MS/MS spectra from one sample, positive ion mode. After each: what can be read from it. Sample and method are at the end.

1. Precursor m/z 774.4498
(169.1337 14) = C9H17N2O+
(197.1294 30) = C10H17N2O2+
(254.1870 5) = C13H24N3O2+
(257.1245 5)
(263.1405 6) = C14H19N2O3+
(282.1824 100) = C14H24N3O3+
(283.1846 17)
(299.1725 6)
(367.2345 49)
(368.2390 11)
(390.2123 7)
(391.2029 9) = C24H27N2O3+
(393.2151 6)
(408.2278 7)
(495.2930 24)
(496.2959 9)
(623.3502 13)
(774.4506 64) = C37H60N9O9+ precursor
Result: Tentative composition C37H60N9O9+. This scan alone may not settle the call. Eluted at 309 s.
Possible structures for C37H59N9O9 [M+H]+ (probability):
  CC(C)C(NC(=O)C1CCCN1)C(=O)NC(C)(C)C(=O)NC(C)(C)C(=O)NC(CCC(N)=O)C(=O)NC(CCC(N)=O)C(=O)NC(CO)Cc1ccccc1 (15%)
  something else (85%)

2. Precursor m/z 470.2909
(117.0699 27) = C9H9+
(119.0856 21) = C9H11+
(121.1017 28) = C9H13+
(123.0435 27)
(131.0864 29) = C10H11+
(133.1000 18)
(145.1017 21) = C11H13+
(159.1166 20) = C12H15+
(162.0554 23) = C9H8NO2+
(173.1333 27) = C13H17+
(190.1606 38) = C13H20N+
(201.1287 30) = C14H17O+
(218.1546 100) = C14H20NO+
(270.1494 34) = C17H20NO2+
(271.1380 21)
(290.1777 50)
(406.2740 26)
(452.2822 21) = C28H38NO4+ (loss of H2O)
Result: Tentative composition C28H40NO5+. Eluted at 315 s.

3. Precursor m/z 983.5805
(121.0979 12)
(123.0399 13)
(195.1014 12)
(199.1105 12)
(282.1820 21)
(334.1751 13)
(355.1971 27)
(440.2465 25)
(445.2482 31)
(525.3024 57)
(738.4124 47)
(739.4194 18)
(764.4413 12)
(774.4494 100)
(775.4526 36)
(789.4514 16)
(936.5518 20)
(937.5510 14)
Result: Small ions: 121.0979 C4H13N2O2+. Formula: undetermined. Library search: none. Eluted at 319 s.

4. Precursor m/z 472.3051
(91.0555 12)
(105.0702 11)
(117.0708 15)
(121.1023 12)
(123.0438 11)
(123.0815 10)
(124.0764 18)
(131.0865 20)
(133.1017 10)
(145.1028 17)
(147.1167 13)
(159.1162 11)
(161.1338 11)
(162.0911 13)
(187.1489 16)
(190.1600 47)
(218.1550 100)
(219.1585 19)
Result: Small ions: 161.1338 C12H17+, 133.1017 C10H13+, 131.0865 C10H11+, 124.0764 C7H10NO+, 121.1023 C9H13+, 117.0708 C9H9+, 105.0702 C8H9+. Formula: undetermined. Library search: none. Eluted at 319 s.

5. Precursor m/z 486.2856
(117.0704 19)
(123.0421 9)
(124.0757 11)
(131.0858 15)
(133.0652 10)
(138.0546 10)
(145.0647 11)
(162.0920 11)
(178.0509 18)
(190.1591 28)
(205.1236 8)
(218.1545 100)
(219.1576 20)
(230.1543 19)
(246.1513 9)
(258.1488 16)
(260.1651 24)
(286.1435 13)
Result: Small ions: 131.0858 C10H11+, 117.0704 C9H9+. Formula: undetermined. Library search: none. Eluted at 320 s.

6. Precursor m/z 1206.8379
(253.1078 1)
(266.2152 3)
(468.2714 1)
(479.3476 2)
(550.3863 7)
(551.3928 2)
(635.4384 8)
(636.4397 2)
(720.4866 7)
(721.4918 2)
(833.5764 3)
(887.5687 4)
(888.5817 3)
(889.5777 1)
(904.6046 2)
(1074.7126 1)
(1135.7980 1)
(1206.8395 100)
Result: Formula: undetermined. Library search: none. Eluted at 321 s.

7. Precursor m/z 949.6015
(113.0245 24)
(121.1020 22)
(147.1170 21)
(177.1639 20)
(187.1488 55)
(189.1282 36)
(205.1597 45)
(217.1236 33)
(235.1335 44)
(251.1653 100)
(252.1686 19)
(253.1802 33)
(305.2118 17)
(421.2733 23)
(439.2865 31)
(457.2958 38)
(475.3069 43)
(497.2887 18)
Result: Small ions: 147.1170 C11H15+, 121.1020 C9H13+, 113.0245 C5H5O3+. Formula: undetermined. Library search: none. Eluted at 326 s.

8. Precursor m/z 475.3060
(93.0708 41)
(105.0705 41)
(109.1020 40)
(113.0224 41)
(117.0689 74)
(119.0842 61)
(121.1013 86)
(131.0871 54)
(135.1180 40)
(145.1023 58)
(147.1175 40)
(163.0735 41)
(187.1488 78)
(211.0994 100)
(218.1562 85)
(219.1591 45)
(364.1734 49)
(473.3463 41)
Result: Likely formula C28H42O6 ([M+H]+, ion C28H43O6+). Eluted at 328 s.

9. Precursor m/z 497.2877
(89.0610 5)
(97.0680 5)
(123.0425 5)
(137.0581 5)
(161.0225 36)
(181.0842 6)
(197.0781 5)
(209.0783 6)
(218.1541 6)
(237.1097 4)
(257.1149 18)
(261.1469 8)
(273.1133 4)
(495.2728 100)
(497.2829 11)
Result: Tentative composition C28H42NaO6+. Another ion of the same compound would help confirm this. Eluted at 332 s.

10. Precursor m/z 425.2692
(95.0858 75) = C7H11+
(105.0710 86) = C8H9+
(107.0493 69) = C7H7O+
(107.0864 64) = C8H11+
(109.1016 65) = C8H13+
(117.0708 57) = C9H9+
(119.0867 64) = C9H11+
(123.0801 75)
(131.0871 57) = C10H11+
(133.0879 58)
(133.1023 95) = C10H13+
(145.1015 66) = C11H13+
(147.1174 99) = C11H15+
(173.1351 69)
(189.1292 73) = C13H17O+
(255.1349 69)
(283.1362 100)
(295.1612 60)
Result: Tentative composition C27H37O4+. Eluted at 334 s.

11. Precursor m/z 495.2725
(121.1026 2) = C9H13+
(123.0444 2)
(161.0216 44) = C7H6NaO3+
(162.0271 3)
(195.1023 9) = C11H15O3+
(208.1125 2)
(257.1158 27) = C14H18NaO3+
(258.1186 4)
(261.1483 7) = C14H22NaO3+
(295.0594 2) = C15H12NaO5+
(493.1937 2)
(495.2735 100) = C28H40NaO6+ precursor
Result: Tentative composition C28H40NaO6+. Eluted at 335 s.

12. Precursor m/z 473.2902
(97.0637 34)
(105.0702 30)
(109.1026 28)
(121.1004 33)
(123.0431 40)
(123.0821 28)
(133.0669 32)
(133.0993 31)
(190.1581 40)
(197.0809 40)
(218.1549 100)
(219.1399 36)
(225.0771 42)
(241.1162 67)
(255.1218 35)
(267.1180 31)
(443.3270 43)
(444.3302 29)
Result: Tentative composition C28H41O6+. This scan alone may not settle the call. Eluted at 338 s.

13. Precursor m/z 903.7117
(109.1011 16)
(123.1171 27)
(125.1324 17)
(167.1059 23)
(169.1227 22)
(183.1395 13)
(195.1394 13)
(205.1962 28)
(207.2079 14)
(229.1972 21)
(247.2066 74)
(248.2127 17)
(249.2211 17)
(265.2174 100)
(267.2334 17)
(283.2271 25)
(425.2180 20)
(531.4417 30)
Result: Small ions: 125.1324 C9H17+, 123.1171 C9H15+, 109.1011 C8H13+. Formula: undetermined. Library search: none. Eluted at 341 s.

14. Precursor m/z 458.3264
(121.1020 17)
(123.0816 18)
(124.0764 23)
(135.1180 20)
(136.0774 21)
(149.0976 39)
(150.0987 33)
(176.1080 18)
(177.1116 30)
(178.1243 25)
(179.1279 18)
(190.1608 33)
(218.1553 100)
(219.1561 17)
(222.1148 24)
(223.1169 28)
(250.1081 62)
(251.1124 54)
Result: Small ions: 135.1180 C10H15+, 124.0764 C7H10NO+, 121.1020 C9H13+. Formula: undetermined. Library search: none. Eluted at 352 s.

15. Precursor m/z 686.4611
(97.0656 34) = C6H9O+
(123.0413 91)
(123.0821 41)
(137.0570 65)
(181.0857 100) = C8H11N3O2+•
(193.0870 51) = C11H13O3+
(195.0984 71) = C6H15N2O5+
(196.1347 46) = C11H18NO2+
(197.0815 40) = C10H13O4+
(209.0817 41) = C11H13O4+
(210.1510 41)
(237.1110 58) = C11H15N3O3+•
(253.1042 35) = C8H17N2O7+
(255.1185 38) = C20H15+
(311.1495 40) = C16H23O6+
(329.1572 52) = C11H25N2O9+
(381.1842 45)
(385.1840 35) = C14H29N2O10+
Result: Tentative composition C35H64N3O10+. Another ion of the same compound would help confirm this. Eluted at 355 s.

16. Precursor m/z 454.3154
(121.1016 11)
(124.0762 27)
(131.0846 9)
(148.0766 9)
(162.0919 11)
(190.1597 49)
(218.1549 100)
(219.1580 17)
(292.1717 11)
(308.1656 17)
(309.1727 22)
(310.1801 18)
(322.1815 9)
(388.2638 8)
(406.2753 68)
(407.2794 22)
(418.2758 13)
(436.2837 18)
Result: Small ions: 124.0762 C7H10NO+, 121.1016 C9H13+. Formula: undetermined. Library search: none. Eluted at 355 s.

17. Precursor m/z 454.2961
(121.1016 12) = C9H13+
(123.0429 9)
(124.0766 22) = C7H10NO+
(131.0855 9) = C10H11+
(162.0910 12)
(190.1597 40) = C13H20N+
(191.1642 7)
(218.1547 100) = C14H20NO+
(219.1590 17)
(220.0993 7)
(292.1697 9) = C20H22NO+
(308.1660 16) = C20H22NO2+
(309.1728 20) = C20H23NO2+•
(310.1808 17) = C20H24NO2+
(406.2723 45)
(407.2810 13)
(436.2829 13)
(452.2781 8)
Result: Tentative composition C28H40NO4+. Eluted at 356 s.
Possible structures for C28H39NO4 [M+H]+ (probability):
  CCCOc1ccc(N2CCC(OC(=O)CCCCCc3cc(C)c(O)c(C)c3)CC2)cc1 (11%)
  CC(C)(O)C1CC(O)C2(CO)C(CCC3(C)C2CCC2Cc4c([nH]c5ccccc45)C23C)O1 (6%)
  CC1CCC=C2CC3OC(=O)C(CN(Cc4ccccc4)CC4CCCC4O)C3C(O)C21C (3%)
  something else (80%)

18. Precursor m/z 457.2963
(105.0711 22) = C8H9+
(109.0652 22) = C7H9O+
(121.1020 27) = C9H13+
(131.0855 28) = C10H11+
(135.1167 21) = C10H15+
(147.1175 26) = C11H15+
(149.1335 54) = C11H17+
(175.0762 22) = C11H11O2+
(190.1600 48)
(195.1169 23) = C15H15+
(218.1550 100)
(237.1261 35)
(255.1360 29)
(265.1239 31)
(283.1337 21) = C18H19O3+
(315.2327 44) = C21H31O2+
(403.2632 26) = C28H35O2+ (loss of 3 H2O)
(421.2767 23) = C28H37O3+ (loss of 2 H2O)
Result: The ion is C28H41O5+. Eluted at 359 s.
Possible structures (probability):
  Ambruticin, CCC1OC(C(C)=CC(C)C=CC2C(C)C2C=CC2OC(CC(=O)O)CC(O)C2O)CC=C1C as [M+H-H2O]+ (5%)
  CC1=C(C)C(=O)OC(C(C)C2CCC3C4CC5OC56C(O)CCC(=O)C6(C)C4CCC23C)C1 as [M+H]+ (4%)
  Tolypodiol, COC(=O)c1ccc2c(c1)CC1C(C)(CCC3C1(C)CC(O)C1C(C)(C)CCC(O)C13C)O2 as [M+H]+ (3%)
  something else (88%)

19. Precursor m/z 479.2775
(107.0892 4)
(109.1010 5) = C8H13+
(123.0421 5)
(147.1188 3)
(161.0211 69) = C7H6NaO3+
(162.0249 4)
(209.0787 3) = C9H14NaO4+
(223.0945 4) = C10H16NaO4+
(239.0877 4)
(245.1529 5) = C14H22NaO2+
(257.1168 41) = C14H18NaO3+
(258.1208 8)
(277.1424 3) = C14H22NaO4+
(351.1785 3)
(355.2245 51) = C21H32NaO3+
(356.2257 6)
(477.2695 3)
(479.2789 100) = C28H40NaO5+ precursor
Result: Tentative composition C28H40NaO5+. Eluted at 360 s.
Possible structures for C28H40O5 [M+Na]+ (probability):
  Aszonapyrone A, C=C1CCC2C(C)(CCC3C(C)(C)C(OC(C)=O)CCC32C)C1Cc1c(O)cc(C)oc1=O (40%)
  Sartorypyrone A, C=C1CCC(OC(C)=O)C(C)(C)C1CCC(C)=CCCC(C)=CCc1c(O)cc(C)oc1=O (6%)
  Chevalone C, CC(=O)OC1CCC2(C)C(CCC3(C)C4Cc5c(oc(C)cc5=O)OC4(C)CCC32)C1(C)C (4%)
  something else (50%)

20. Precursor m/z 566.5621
(121.1032 3)
(123.0432 4)
(123.0814 3)
(170.1540 7) = C10H20NO+
(181.0877 3)
(184.1706 69) = C11H22NO+
(185.1722 8)
(193.0858 4)
(207.0997 3)
(239.0918 3)
(267.1189 3)
(295.1549 4)
(309.1332 4)
(309.1696 4)
(323.1450 3)
(366.3727 8)
(564.5529 4)
(566.5634 100) = C35H72N3O2+ precursor
Result: Likely formula C35H71N3O2 ([M+H]+, ion C35H72N3O2+). This scan alone may not settle the call. Eluted at 360 s.
Possible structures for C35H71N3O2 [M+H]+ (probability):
  CCCCCCCCCCCCCCCCCCCC(=O)NCCCCNCCCNC(=O)CCCCCCC (in silico) (10%)
  something else (90%)

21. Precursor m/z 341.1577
(81.0715 20)
(95.0878 14)
(97.0663 17)
(109.1009 14) = C8H13+
(121.1055 20)
(123.0417 20)
(123.0817 53)
(125.0219 17) = C4H6NaO3+
(137.0972 25) = C9H13O+
(139.0756 20) = C8H11O2+
(181.0855 27)
(183.0616 36)
(183.1030 16) = C10H15O3+
(191.0680 17) = C9H12NaO3+
(198.1292 57)
(199.0859 14)
(209.0789 100) = C9H14NaO4+
(339.1414 22)
Result: Tentative composition C15H26NaO7+. This spectrum alone may not be enough to confirm it. Eluted at 375 s.

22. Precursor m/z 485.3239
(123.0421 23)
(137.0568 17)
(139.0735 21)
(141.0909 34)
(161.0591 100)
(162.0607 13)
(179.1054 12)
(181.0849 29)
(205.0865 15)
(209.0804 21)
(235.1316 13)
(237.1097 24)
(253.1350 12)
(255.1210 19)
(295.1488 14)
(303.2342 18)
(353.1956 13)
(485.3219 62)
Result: Formula: undetermined. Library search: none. Eluted at 386 s.

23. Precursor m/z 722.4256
(173.1335 6) = C13H17+
(201.1284 12) = C14H17O+
(218.1546 92) = C14H20NO+
(219.1581 13)
(228.1389 4) = C15H18NO+
(246.1497 100) = C15H20NO2+
(247.1520 18)
(590.3116 7)
(686.4062 19) = C38H52N7O5+ (loss of 2 H2O)
(687.4094 11)
(704.4143 11) = C38H54N7O6+ (loss of H2O)
(705.4193 5)
Result: Tentative composition C38H56N7O7+. Eluted at 389 s.

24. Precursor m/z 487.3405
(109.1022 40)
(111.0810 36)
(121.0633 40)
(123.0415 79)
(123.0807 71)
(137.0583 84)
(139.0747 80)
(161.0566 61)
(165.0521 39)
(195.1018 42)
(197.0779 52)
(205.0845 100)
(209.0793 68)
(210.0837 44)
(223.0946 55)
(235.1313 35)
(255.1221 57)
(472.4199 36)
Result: Small ions: 111.0810 C7H11O+, 109.1022 C8H13+. Formula: undetermined. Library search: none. Eluted at 403 s.

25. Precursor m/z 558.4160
(95.0865 12) = C7H11+
(109.1019 10) = C8H13+
(114.0555 100) = C5H8NO2+
(123.1168 14) = C9H15+
(136.0766 8) = C8H10NO+
(154.0868 30) = C8H12NO2+
(182.0818 21) = C9H12NO3+
(278.1760 14) = C16H24NO3+
(279.2332 17) = C18H31O2+
(307.2647 23) = C20H35O2+
(376.2857 89) = C23H38NO3+
(377.2884 25)
(416.3156 11)
(444.3137 9) = C27H42NO4+
(512.4106 10) = C33H54NO3+ (loss of CH2O2)
(540.4060 20) = C34H54NO4+ (loss of H2O)
(541.4052 8)
(558.4152 50) = C34H56NO5+ precursor
Result: Tentative composition C34H56NO5+. Eluted at 408 s.

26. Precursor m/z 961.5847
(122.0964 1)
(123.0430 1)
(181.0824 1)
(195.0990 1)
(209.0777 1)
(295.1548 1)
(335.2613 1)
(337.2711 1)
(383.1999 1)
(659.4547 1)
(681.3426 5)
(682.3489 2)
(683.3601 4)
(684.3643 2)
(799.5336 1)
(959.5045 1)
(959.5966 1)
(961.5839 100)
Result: Neutral losses: C6H10O5 to 799.5336. Small ions: 122.0964 C8H12N+. Formula: undetermined. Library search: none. Eluted at 416 s.

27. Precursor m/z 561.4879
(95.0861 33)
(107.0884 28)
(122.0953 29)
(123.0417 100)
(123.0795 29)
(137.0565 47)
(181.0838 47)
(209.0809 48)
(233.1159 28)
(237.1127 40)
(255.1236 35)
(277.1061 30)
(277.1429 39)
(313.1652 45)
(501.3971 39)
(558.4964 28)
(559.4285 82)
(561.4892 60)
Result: Tentative composition C36H65O4+. This scan alone may not settle the call. Eluted at 450 s.

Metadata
Organism: Acrodontium salmoneum
MS platform: impact HD
Preparation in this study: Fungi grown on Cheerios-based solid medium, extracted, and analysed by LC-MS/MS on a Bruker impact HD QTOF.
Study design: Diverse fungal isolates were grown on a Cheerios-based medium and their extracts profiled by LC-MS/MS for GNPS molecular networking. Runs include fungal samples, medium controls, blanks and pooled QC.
Material: fungal culture extract
Medium: Cheerios-based medium
Title: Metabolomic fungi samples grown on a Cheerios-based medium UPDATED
